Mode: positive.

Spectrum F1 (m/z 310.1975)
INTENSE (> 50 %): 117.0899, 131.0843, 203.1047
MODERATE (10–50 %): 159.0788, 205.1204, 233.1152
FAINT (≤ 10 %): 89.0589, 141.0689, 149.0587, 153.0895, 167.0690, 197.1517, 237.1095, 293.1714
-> Ion C17H28NO4+, likely [M+NH4]+ of C17H24O4; structure open. Elutes at 4.6 min.

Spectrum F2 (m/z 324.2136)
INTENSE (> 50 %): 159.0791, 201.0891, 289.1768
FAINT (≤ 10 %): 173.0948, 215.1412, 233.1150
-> Ion C18H30NO4+, likely [M+NH4]+ of C18H26O4; structure open. Elutes at 4.8 min.

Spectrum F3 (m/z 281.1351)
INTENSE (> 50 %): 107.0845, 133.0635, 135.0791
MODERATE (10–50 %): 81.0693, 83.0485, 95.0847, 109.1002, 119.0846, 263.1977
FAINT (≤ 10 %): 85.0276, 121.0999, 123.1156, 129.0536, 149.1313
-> Best ion formula, uncertain: C15H21O5+. Elutes at 4.6 min.

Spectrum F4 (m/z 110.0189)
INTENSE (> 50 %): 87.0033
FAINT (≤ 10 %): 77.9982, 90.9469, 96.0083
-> Reads as magnesium adduct ion (MgC2H4N3O+). A better scan would help confirm this. Elutes at 4.6 min.

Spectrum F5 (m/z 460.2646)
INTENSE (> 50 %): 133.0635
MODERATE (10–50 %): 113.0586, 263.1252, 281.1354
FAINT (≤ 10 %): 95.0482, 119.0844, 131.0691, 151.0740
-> Best ion formula, uncertain: C26H38NO6+. Elutes at 4.8 min.

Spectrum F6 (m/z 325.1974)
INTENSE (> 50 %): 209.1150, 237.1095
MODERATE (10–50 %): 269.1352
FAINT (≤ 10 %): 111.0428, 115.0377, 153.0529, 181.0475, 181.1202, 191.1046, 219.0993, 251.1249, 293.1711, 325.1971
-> Ion C18H29O5+, likely [M+H]+ of C18H28O5; structure open. Elutes at 4.9 min.

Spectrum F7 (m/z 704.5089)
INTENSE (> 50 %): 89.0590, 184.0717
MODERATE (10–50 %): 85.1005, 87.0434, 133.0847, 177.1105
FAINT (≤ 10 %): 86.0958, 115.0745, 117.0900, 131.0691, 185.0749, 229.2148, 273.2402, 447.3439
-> Fragments with one fitting formula: 133.0847 C6H13O3+, 89.0590 C4H9O2+, 85.1005 C6H13+. Elutes at 5.1 min.

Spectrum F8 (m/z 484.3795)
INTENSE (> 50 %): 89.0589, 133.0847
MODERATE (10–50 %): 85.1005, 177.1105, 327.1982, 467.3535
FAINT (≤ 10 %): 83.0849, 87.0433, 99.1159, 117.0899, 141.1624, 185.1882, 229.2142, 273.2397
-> Tentatively CCCCCCCCCCOCCOCCOCCOCCOCCOCCOCCO or a related isomer (C24H50O8, [M+NH4]+). Class: Organooxygen compounds. Elutes at 5.1 min.
Chance of each structure for C24H50O8 [M+NH4]+: 66% CCCCCCCCCCOCCOCCOCCOCCOCCOCCOCCO; 34% not listed

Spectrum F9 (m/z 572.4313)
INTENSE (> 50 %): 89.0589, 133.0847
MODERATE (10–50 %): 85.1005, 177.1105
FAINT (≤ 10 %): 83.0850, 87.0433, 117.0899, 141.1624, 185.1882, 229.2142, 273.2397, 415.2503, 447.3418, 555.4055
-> Tentatively CCCCCCCCCCOCCOCCOCCOCCOCCOCCOCCOCCOCCO or a related isomer (C28H58O10, [M+NH4]+). Class: Organooxygen compounds. Elutes at 5.1 min.
Chance of each structure for C28H58O10 [M+NH4]+: 52% CCCCCCCCCCOCCOCCOCCOCCOCCOCCOCCOCCOCCO; 4% CC(C)CCCCCCCOCCOCCOCCOCCOCCOCCOCCOCCOCCO; 44% not listed

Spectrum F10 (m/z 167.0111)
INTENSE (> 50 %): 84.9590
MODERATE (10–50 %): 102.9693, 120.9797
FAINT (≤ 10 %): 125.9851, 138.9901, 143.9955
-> Reads as inorganic or metal-containing ion. Elutes at 4.6 min.

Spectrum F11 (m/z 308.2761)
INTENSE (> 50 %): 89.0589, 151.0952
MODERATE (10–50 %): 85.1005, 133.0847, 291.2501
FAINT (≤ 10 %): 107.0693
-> Tentatively 2-[2-(2-decoxyethoxy)ethoxy]ethanol, CCCCCCCCCCOCCOCCOCCO or a related isomer (C16H34O4, [M+NH4]+). Class: Organooxygen compounds. Elutes at 5.1 min.
Chance of each structure for C16H34O4 [M+NH4]+: 56% 2-[2-(2-decoxyethoxy)ethoxy]ethanol, CCCCCCCCCCOCCOCCOCCO; 11% 2-[2-[2-(8-methylnonoxy)ethoxy]ethoxy]ethanol, CC(C)CCCCCCCOCCOCCOCCO; 33% not listed

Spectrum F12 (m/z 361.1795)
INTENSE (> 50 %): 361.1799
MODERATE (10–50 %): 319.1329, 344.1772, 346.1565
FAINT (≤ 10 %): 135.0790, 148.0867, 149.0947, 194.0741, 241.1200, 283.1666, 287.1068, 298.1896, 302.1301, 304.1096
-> Formula candidates: C21H29O3S+ (100% of fragment height). Losses from the precursor: C3H6 to 319.1329. Fragments with one fitting formula: 149.0947 C10H13O+, 135.0790 C9H11O+. Elutes at 4.8 min.

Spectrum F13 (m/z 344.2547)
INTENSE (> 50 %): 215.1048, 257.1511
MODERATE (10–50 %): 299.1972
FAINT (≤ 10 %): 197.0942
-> Best ion formula, uncertain: C22H34NO2+. Elutes at 4.9 min.

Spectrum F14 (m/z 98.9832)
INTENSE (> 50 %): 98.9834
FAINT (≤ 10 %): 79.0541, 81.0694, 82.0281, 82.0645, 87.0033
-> Best ion formula, uncertain: H4O4P+. Possibly formed in the source. Elutes at 5.1 min.

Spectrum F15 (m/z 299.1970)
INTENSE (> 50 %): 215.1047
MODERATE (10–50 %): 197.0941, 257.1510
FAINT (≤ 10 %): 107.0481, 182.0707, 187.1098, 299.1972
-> Ion C20H27O2+, likely [M+H]+ of C20H26O2; structure open. Elutes at 4.9 min.
Chance of each structure for C20H26O2 [M+H]+: 27% Cc1cc(O)c(C(C)C)cc1-c1cc(C(C)C)c(O)cc1C; 6% Cc1cc(O)c(-c2c(O)cc(C)cc2C(C)C)c(C(C)C)c1; 6% Cc1cc(-c2cc(C)cc(C(C)C)c2O)c(O)c(C(C)C)c1; 5% Cc1cc(-c2cc(C)c(O)cc2C(C)C)c(C(C)C)cc1O; 4% Cc1cc(-c2cc(C)c(O)c(C(C)C)c2)cc(C(C)C)c1O; 52% not listed

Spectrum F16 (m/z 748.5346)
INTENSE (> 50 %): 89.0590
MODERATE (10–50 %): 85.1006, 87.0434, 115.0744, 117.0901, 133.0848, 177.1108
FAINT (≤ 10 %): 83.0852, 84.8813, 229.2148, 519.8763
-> Tentatively CCCCCCCCCCOCCOCCOCCOCCOCCOCCOCCOCCOCCOCCOCCOCCOCCO or a related isomer (C36H74O14, [M+NH4]+). Class: Organooxygen compounds. Elutes at 5.1 min.
Chance of each structure for C36H74O14 [M+NH4]+: 58% CCCCCCCCCCOCCOCCOCCOCCOCCOCCOCCOCCOCCOCCOCCOCCOCCO; 42% not listed

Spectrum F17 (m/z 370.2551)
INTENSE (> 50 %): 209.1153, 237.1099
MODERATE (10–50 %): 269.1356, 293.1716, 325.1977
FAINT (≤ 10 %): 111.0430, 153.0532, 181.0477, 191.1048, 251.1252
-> Best ion formula, uncertain: C20H36NO5+. Elutes at 4.9 min.

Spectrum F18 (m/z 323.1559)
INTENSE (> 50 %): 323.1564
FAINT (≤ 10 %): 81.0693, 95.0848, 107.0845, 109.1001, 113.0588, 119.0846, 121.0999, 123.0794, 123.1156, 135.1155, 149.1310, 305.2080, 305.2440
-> Fragments with one fitting formula: 109.1001 C8H13+, 95.0848 C7H11+, 81.0693 C6H9+. Elutes at 4.8 min.

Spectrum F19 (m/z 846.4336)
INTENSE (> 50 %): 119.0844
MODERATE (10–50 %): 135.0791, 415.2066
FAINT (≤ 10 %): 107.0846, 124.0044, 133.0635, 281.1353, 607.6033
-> Best ion formula, uncertain: C48H64NO12+. This ion alone may not settle the call. Elutes at 4.6 min.

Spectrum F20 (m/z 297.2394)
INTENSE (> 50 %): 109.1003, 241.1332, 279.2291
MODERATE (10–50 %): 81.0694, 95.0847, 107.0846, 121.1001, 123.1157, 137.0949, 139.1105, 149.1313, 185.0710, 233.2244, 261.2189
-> Ion formula C18H33O3+; adduct and structure open. Elutes at 5.0 min.

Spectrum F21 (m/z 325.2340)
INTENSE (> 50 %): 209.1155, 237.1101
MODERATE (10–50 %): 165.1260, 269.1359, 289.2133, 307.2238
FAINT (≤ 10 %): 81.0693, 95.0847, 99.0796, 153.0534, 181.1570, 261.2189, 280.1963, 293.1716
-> Ion C19H33O4+, likely [M+H]+ of C19H32O4; structure open. Elutes at 5.0 min.

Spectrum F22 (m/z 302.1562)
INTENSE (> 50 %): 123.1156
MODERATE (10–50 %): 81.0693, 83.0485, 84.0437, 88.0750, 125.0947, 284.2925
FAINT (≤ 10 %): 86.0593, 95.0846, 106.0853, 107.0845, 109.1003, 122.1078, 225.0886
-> Best ion formula, uncertain: C14H24NO6+. Elutes at 4.5 min.

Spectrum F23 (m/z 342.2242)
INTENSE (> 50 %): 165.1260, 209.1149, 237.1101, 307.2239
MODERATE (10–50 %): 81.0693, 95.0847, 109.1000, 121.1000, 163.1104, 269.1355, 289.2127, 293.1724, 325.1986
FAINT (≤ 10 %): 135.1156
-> Ion C18H32NO5+, likely [M+NH4]+ of C18H28O5; structure open. Elutes at 4.9 min.

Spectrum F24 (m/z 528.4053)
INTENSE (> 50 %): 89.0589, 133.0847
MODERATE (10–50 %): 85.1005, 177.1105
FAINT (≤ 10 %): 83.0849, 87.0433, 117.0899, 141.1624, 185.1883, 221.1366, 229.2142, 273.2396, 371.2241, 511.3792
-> Tentatively CCCCCCCCCCOCCOCCOCCOCCOCCOCCOCCOCCO or a related isomer (C26H54O9, [M+NH4]+). Class: Organooxygen compounds. Elutes at 5.1 min.
Chance of each structure for C26H54O9 [M+NH4]+: 70% CCCCCCCCCCOCCOCCOCCOCCOCCOCCOCCOCCO; 30% not listed

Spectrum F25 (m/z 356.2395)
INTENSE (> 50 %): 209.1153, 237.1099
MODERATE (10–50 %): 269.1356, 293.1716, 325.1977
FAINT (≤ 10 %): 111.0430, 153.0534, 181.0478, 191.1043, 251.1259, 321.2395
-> Ion C19H34NO5+, likely [M+NH4]+ of C19H30O5; structure open. A better scan would help confirm this. Elutes at 4.9 min.

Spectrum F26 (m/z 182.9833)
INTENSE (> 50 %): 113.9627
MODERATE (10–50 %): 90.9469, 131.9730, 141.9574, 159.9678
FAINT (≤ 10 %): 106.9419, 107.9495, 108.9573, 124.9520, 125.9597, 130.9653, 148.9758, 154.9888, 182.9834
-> Reads as inorganic or metal-containing ion. Elutes at 4.8 min.

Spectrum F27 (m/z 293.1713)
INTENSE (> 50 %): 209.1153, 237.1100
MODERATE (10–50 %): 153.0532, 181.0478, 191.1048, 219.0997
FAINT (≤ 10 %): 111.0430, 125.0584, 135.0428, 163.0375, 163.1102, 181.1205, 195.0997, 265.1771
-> Ion C17H25O4+, likely [M+H]+ of C17H24O4; structure open. Elutes at 4.9 min.

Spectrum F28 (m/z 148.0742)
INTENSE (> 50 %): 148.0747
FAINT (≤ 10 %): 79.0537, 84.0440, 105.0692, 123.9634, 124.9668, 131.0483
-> [M+H]+ of C9H9NO; best candidate, uncertain: Cinnamamide, NC(=O)C=Cc1ccccc1. Elutes at 5.0 min.
Chance of each structure for C9H9NO [M+H]+: 52% Cinnamamide, NC(=O)C=Cc1ccccc1; 10% 4-methyl-2H-1,2-benzoxazine, CC1=CNOc2ccccc21; 4% 4-ethenylbenzamide, C=Cc1ccc(C(N)=O)cc1; 34% not listed

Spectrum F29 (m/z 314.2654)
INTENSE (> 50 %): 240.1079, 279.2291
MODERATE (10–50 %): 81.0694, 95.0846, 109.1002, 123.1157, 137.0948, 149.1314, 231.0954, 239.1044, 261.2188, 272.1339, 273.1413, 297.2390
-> Best ion formula, uncertain: C18H36NO3+. Elutes at 5.1 min.

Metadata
Sample origin: Homo sapiens
Mass spectrometer: Q Exactive
Run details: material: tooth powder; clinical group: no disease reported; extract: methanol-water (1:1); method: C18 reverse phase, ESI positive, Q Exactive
Data set: phase2 1000 teeth
